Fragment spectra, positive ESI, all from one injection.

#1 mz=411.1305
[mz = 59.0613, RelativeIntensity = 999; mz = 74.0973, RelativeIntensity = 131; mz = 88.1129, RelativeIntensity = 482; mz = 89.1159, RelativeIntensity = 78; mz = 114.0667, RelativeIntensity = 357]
Low-mass fragments fit 88.1129 C5H14N+, 74.0973 C4H12N+, 59.0613 C2H7N2+. Candidate ion formulas, none certain: C20H19N4O6+ 0.20. Eluted at 1.8 min.

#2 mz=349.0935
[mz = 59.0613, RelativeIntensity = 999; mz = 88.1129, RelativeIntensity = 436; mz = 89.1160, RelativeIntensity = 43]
Low-mass fragments fit 88.1129 C5H14N+, 59.0613 C2H7N2+. Eluted at 1.7 min.

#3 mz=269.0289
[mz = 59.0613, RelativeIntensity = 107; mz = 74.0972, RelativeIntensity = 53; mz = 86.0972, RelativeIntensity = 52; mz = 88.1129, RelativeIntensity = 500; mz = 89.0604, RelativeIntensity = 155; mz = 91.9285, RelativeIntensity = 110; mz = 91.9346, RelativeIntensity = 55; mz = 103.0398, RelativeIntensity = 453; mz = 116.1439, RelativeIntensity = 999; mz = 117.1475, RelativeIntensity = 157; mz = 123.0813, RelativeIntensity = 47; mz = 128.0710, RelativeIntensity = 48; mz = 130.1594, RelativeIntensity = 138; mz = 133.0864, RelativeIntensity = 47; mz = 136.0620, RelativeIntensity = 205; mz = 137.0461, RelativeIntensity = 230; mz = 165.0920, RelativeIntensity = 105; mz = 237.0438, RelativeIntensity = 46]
Ion formula probably C7H10KN4O5+. Another ion of the same compound would help confirm this. Some main peaks are unassigned, so the spectrum may be mixed. Eluted at 1.7 min.

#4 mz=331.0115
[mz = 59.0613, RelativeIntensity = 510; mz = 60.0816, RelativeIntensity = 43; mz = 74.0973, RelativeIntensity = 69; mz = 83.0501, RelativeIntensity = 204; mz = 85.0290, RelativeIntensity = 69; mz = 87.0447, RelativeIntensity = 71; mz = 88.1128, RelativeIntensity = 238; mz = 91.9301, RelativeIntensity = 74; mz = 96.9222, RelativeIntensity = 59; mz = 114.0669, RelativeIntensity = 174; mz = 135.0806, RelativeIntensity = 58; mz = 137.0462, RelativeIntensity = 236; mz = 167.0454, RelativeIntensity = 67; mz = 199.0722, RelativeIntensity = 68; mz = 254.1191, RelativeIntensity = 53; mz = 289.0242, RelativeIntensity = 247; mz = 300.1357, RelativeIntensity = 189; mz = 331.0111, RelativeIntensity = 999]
Ion formula probably C7H18KO8P2+. Another ion of the same compound would help confirm this. Eluted at 1.7 min.

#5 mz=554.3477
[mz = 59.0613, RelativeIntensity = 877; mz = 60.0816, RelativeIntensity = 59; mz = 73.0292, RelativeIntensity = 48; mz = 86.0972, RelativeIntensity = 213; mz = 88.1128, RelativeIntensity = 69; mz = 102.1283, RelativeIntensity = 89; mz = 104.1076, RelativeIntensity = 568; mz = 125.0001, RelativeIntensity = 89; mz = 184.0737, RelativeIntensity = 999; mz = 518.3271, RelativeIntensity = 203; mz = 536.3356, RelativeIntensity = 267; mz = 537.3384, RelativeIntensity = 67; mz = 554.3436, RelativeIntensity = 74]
A weak lead: PC 18:0;O, C26H52NO9P, [M+H]+. Confidence 0.53. Eluted at 1.8 min.
Annotated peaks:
60.0816 = C3H10N+
73.0292 = C3H5O2+
86.0972 = C5H12N+
88.1128 = C5H14N+
102.1283 = C6H16N+
104.1076 = C5H14NO+
125.0001 = C2H6O4P+
518.3271 = C26H49NO7P+ loss of 2 H2O
536.3356 = C26H51NO8P+ loss of H2O
554.3436 = precursor

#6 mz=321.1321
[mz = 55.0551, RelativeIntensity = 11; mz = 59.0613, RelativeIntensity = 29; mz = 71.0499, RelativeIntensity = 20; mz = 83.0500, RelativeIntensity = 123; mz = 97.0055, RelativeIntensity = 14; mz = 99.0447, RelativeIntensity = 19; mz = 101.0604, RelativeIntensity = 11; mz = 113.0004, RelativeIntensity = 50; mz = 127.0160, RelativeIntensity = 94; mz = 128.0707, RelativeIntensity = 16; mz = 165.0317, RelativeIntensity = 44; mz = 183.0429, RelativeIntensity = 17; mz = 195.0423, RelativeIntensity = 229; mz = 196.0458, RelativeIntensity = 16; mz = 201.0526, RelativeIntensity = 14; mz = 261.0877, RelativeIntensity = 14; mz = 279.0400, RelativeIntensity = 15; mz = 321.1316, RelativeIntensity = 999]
Ion formula probably C15H22NaO6+. Another ion of the same compound would help confirm this. Confidence 0.69. Eluted at 1.8 min.
Annotated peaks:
55.0551 = C4H7+
71.0499 = C4H7O+
83.0500 = C5H7O+
99.0447 = C5H7O2+
101.0604 = C5H9O2+
127.0160 = C7H4NaO+
201.0526 = C10H10NaO3+
321.1316 = precursor

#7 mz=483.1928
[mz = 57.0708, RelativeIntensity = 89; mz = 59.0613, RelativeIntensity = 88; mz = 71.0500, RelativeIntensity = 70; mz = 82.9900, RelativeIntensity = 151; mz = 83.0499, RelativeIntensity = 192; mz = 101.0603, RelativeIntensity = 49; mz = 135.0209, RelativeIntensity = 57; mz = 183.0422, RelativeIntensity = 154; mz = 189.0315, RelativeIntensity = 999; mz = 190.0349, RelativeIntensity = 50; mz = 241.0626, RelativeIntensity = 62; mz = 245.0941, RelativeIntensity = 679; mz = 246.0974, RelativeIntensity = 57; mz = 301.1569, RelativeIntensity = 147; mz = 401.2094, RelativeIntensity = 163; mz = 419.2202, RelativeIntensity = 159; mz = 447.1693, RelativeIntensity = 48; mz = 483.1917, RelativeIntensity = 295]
Likely metal adduct ion. Confidence 0.58. Eluted at 1.8 min.

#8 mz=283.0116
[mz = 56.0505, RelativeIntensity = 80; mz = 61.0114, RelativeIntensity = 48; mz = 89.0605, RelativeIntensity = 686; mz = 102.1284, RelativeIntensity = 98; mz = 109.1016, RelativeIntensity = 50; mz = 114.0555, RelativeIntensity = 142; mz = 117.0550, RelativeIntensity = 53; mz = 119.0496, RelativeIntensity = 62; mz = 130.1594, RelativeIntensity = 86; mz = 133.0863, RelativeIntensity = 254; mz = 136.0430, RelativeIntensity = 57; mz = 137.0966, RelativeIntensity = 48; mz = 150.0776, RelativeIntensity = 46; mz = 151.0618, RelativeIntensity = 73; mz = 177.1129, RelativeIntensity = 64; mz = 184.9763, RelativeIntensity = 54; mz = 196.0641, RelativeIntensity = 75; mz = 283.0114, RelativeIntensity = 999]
Low-mass fragments fit 117.0550 C5H9O3+, 89.0605 C4H9O2+, 56.0505 C3H6N+. Commonly read as 89.0605 (polyethylene glycol unit), though other structures fit. Eluted at 1.7 min.

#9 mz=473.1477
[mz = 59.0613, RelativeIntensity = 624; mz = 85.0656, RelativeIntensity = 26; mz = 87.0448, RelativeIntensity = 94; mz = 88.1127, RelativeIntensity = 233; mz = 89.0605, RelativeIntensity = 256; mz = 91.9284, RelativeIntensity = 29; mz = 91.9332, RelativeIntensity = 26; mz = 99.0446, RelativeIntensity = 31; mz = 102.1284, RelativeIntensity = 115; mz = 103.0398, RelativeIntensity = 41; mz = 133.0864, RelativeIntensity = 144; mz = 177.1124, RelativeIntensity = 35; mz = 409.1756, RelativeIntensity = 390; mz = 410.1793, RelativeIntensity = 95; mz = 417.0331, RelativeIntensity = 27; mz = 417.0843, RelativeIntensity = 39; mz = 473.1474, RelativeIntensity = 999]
Low-mass fragments fit 103.0398 C4H7O3+, 102.1284 C6H16N+, 89.0605 C4H9O2+, 88.1127 C5H14N+, 87.0448 C4H7O2+, 59.0613 C2H7N2+. Commonly read as 89.0605 (polyethylene glycol unit), though other structures fit. Eluted at 1.8 min.

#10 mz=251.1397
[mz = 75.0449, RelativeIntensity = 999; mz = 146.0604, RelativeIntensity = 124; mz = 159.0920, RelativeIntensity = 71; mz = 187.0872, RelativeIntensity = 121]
Ion formula probably C13H19N2O3+. Confidence 0.74. Eluted at 1.8 min.
Annotated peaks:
75.0449 = C3H7O2+
146.0604 = C9H8NO+
159.0920 = C10H11N2+ loss of C3H8O3
187.0872 = C11H11N2O+ loss of C2H8O2

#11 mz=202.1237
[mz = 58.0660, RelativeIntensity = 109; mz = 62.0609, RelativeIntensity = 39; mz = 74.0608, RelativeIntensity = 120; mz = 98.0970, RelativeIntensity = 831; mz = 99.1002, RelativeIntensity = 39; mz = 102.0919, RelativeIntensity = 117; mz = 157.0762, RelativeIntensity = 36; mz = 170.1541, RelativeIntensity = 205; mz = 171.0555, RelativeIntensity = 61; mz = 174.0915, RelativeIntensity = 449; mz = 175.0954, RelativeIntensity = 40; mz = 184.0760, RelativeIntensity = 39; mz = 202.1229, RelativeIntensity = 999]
Ion formula probably C13H16NO+. This scan alone may not settle the call. Confidence 0.73. Eluted at 1.8 min.
Annotated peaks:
58.0660 = C3H8N+
62.0609 = C2H8NO+
74.0608 = C3H8NO+
98.0970 = C6H12N+
102.0919 = C5H12NO+
174.0915 = C11H12NO+ loss of C2H4
202.1229 = precursor
Candidates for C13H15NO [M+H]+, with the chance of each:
6-ethoxy-2,4-dimethylquinoline, CCOc1ccc2nc(C)cc(C)c2c1: 0.21
not listed: 0.79

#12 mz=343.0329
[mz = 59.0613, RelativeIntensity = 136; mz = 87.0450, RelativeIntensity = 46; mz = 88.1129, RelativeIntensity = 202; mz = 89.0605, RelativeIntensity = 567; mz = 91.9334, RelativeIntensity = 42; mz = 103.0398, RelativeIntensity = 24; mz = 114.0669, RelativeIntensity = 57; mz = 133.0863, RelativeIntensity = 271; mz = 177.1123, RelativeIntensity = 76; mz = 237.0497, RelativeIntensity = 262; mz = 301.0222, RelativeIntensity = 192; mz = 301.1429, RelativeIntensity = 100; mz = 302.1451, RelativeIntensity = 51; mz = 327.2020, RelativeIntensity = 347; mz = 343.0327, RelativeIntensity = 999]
Mass differences fit C2H2O to 301.0222. Low-mass fragments fit 89.0605 C4H9O2+, 88.1129 C5H14N+, 87.0450 C4H7O2+, 59.0613 C2H7N2+. Commonly read as 89.0605 (polyethylene glycol unit), though other structures fit. Eluted at 1.7 min.

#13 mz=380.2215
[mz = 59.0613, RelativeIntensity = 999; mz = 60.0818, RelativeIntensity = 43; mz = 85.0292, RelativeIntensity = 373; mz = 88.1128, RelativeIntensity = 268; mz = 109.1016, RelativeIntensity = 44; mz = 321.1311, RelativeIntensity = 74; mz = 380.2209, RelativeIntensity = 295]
Low-mass fragments fit 88.1128 C5H14N+, 85.0292 C4H5O2+, 59.0613 C2H7N2+. Commonly read as 85.0292 (the acylcarnitine marker), though other structures fit. Eluted at 1.9 min.

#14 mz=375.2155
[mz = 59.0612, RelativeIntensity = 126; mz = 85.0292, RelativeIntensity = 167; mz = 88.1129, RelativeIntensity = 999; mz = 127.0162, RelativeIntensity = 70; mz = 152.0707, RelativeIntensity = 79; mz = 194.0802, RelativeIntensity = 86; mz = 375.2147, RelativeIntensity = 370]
Ion formula C22H31O5+; adduct and structure open. This scan alone may not settle the call. Some main peaks are unassigned, so the spectrum may be mixed. Eluted at 1.7 min.

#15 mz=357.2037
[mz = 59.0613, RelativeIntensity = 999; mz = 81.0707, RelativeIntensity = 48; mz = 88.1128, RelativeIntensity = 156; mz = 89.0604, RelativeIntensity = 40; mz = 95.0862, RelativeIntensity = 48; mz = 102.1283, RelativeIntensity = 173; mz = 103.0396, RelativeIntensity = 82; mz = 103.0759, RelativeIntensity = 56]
Ion formula probably C22H29O4+. This scan alone may not settle the call. Some main peaks are unassigned, so the spectrum may be mixed. Eluted at 1.8 min.

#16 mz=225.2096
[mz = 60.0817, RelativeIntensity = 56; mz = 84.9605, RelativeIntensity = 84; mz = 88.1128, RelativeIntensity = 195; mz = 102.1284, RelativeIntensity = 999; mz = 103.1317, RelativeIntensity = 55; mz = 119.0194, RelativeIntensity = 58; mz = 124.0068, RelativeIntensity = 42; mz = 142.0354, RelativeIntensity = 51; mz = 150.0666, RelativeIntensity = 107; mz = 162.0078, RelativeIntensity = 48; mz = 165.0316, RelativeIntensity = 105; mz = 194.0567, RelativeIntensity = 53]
Low-mass fragments fit 102.1284 C6H16N+, 88.1128 C5H14N+, 60.0817 C3H10N+. Eluted at 1.7 min.

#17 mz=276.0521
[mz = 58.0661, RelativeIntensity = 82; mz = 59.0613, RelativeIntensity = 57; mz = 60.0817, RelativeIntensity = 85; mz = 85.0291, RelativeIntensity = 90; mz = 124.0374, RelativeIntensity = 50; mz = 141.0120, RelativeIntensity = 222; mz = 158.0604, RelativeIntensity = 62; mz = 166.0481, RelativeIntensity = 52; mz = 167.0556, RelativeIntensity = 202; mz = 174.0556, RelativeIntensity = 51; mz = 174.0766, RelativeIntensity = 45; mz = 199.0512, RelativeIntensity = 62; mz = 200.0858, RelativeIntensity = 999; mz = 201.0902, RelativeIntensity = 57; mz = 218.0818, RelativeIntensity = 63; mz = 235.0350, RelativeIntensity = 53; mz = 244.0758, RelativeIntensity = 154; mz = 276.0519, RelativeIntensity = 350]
Low-mass fragments fit 85.0291 C4H5O2+, 60.0817 C3H10N+, 59.0613 C2H7N2+, 58.0661 C3H8N+. Eluted at 1.7 min.

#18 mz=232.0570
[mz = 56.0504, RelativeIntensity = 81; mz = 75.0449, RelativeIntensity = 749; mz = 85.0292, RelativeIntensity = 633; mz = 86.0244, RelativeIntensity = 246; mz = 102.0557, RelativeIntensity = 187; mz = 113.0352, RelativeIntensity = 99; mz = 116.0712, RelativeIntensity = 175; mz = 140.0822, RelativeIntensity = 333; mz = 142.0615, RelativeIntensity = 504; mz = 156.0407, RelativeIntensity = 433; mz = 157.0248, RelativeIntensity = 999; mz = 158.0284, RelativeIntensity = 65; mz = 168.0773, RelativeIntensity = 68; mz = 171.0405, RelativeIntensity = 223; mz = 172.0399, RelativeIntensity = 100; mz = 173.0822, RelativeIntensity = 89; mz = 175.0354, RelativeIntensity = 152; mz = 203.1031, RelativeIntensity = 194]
Ion formula probably C7H10N3O6+. Confidence 0.51. Eluted at 1.7 min.
Annotated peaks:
56.0504 = C3H6N+
75.0449 = C3H7O2+
85.0292 = C4H5O2+
86.0244 = C3H4NO2+
102.0557 = C4H8NO2+
113.0352 = C4H5N2O2+
116.0712 = C5H10NO2+
142.0615 = C5H8N3O2+ loss of C2H2O4
156.0407 = C5H6N3O3+ loss of C2H4O3
157.0248 = C5H5N2O4+ loss of C2H5NO2
171.0405 = C6H7N2O4+ loss of CH3NO2
175.0354 = C5H7N2O5+ loss of C2H3NO

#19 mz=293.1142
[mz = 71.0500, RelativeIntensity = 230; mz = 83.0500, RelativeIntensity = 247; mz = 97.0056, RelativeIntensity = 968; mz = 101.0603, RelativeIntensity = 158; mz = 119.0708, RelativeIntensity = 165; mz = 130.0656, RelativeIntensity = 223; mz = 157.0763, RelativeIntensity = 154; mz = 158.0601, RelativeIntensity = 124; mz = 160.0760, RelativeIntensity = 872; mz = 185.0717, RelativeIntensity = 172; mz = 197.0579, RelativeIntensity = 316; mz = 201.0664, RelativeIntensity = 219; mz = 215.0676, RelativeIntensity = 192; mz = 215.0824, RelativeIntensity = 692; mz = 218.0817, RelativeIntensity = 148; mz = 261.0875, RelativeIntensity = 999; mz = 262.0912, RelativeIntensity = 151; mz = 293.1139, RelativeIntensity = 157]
Probably not a sample metabolite as such: calcium adduct ion, CaC11H22N2O3Na+. Confidence 0.67. Eluted at 1.8 min.

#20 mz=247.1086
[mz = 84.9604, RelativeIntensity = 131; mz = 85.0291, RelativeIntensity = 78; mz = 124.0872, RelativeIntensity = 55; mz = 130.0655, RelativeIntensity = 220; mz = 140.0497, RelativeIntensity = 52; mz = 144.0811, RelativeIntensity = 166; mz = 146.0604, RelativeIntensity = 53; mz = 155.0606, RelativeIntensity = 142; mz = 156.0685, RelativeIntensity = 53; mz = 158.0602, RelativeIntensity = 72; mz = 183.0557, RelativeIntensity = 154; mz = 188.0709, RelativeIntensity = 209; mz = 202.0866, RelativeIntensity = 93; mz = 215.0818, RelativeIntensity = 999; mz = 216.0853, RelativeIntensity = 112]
Likely formula C13H14N2O3 ([M+H]+, ion C13H15N2O3+). Confidence 0.74. Eluted at 1.8 min.
Annotated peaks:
85.0291 = C4H5O2+
130.0655 = C9H8N+
140.0497 = C10H6N+
144.0811 = C10H10N+
146.0604 = C9H8NO+
155.0606 = C10H7N2+ loss of C3H8O3
158.0602 = C10H8NO+ loss of C3H7NO2
183.0557 = C11H7N2O+ loss of C2H8O2
188.0709 = C11H10NO2+ loss of C2H5NO
202.0866 = C12H12NO2+ loss of CH3NO
215.0818 = C12H11N2O2+ loss of CH4O

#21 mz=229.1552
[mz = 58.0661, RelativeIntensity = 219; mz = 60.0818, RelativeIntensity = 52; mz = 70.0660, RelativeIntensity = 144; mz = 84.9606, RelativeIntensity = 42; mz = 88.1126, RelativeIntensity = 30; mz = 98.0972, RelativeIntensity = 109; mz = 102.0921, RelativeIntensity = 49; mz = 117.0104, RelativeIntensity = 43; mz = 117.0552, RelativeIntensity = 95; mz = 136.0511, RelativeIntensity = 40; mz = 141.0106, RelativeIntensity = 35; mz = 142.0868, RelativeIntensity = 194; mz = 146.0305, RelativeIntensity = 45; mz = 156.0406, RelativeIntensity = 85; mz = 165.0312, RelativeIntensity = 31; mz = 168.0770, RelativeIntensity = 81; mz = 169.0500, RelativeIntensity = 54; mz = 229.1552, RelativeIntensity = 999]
Ion formula C11H21N2O3+; adduct and structure open. This scan alone may not settle the call. Confidence 0.93. Eluted at 1.7 min.
Annotated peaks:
58.0661 = C3H8N+
60.0818 = C3H10N+
70.0660 = C4H8N+
88.1126 = C5H14N+
98.0972 = C6H12N+
102.0921 = C5H12NO+
117.0552 = C5H9O3+
142.0868 = C7H12NO2+ loss of C4H9NO
229.1552 = precursor
Candidates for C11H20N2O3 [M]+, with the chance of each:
Tmap, CC(C(=O)N1CCCC1C(=O)[O-])[N+](C)(C)C: 0.14
not listed: 0.86

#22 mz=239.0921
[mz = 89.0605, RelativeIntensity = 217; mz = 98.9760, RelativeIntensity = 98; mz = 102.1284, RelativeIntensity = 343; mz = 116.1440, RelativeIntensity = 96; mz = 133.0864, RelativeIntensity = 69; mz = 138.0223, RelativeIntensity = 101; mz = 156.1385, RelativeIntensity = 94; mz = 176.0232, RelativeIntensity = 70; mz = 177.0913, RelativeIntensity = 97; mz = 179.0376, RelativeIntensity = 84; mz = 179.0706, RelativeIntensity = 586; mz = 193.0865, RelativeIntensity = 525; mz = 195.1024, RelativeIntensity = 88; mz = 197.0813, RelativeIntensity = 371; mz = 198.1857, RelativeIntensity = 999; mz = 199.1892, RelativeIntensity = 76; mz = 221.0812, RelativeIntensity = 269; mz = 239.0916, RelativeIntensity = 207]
Likely formula C12H14O5 ([M+H]+, ion C12H15O5+). Confidence 0.93. Eluted at 1.8 min.
Annotated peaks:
89.0605 = C4H9O2+
177.0913 = C11H13O2+ loss of CH2O3
179.0706 = C10H11O3+ loss of C2H4O2
193.0865 = C11H13O3+ loss of CH2O2
195.1024 = C11H15O3+ loss of CO2
197.0813 = C10H13O4+ loss of C2H2O
221.0812 = C12H13O4+ loss of H2O
239.0916 = precursor

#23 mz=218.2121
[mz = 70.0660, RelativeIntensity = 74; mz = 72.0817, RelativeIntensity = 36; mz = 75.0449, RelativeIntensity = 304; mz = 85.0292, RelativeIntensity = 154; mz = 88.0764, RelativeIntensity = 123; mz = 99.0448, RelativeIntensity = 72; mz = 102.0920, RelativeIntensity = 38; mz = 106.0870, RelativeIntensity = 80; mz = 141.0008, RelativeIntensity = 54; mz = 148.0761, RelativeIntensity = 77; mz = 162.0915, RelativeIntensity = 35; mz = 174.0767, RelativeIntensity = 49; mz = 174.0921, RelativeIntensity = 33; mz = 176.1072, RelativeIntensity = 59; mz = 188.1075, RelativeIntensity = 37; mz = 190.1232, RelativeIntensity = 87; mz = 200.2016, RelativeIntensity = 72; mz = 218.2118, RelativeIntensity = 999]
Likely formula C12H27NO2 ([M+H]+, ion C12H28NO2+). Confidence 0.84. Eluted at 1.8 min.
Annotated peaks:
70.0660 = C4H8N+
72.0817 = C4H10N+
75.0449 = C3H7O2+
88.0764 = C4H10NO+
102.0920 = C5H12NO+
106.0870 = C4H12NO2+
200.2016 = C12H26NO+ loss of H2O
218.2118 = precursor
Candidates, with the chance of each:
2-[2-hydroxyethyl(octyl)amino]ethanol, CCCCCCCCN(CCO)CCO as [M+H]+: 0.26
Dodecanoic acid, CCCCCCCCCCCC(=O)O as [M+NH4]+: 0.20
not listed: 0.54

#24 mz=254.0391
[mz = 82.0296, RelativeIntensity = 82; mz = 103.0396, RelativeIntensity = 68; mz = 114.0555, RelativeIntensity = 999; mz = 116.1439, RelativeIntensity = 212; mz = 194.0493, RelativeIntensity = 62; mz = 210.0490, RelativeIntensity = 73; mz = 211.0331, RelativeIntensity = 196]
Mass differences fit HNCO to 211.0331. Low-mass fragments fit 103.0396 C4H7O3+. Eluted at 1.8 min.

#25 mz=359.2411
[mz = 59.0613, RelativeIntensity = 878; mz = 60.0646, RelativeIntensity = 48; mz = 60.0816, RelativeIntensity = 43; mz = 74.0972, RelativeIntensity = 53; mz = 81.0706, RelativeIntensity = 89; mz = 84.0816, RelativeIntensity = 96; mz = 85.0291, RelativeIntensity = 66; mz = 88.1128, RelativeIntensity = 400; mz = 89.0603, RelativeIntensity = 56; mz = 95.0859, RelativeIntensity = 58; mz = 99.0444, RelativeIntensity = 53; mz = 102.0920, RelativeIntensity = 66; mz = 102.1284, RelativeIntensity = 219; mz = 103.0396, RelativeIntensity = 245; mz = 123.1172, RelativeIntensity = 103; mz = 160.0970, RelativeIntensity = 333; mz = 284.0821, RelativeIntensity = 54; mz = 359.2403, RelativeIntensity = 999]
Low-mass fragments fit 123.1172 C9H15+, 103.0396 C4H7O3+, 102.1284 C6H16N+, 95.0859 C7H11+, 89.0603 C4H9O2+, 88.1128 C5H14N+, 85.0291 C4H5O2+, 84.0816 C5H10N+, 81.0706 C6H9+, 74.0972 C4H12N+, 59.0613 C2H7N2+. Candidate ion formulas, none certain: C15H31N6O4+ 0.09. Eluted at 1.8 min.

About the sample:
Organism or sample type: Homo sapiens
Acquired on: Q-Exactive
Preparation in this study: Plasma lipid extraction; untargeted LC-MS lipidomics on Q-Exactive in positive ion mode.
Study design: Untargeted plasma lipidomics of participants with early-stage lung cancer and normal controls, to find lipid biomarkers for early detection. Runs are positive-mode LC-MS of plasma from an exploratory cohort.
Clinical group: normal control
Material: plasma
Method: positive mode LC-MS, Q-Exactive
Title: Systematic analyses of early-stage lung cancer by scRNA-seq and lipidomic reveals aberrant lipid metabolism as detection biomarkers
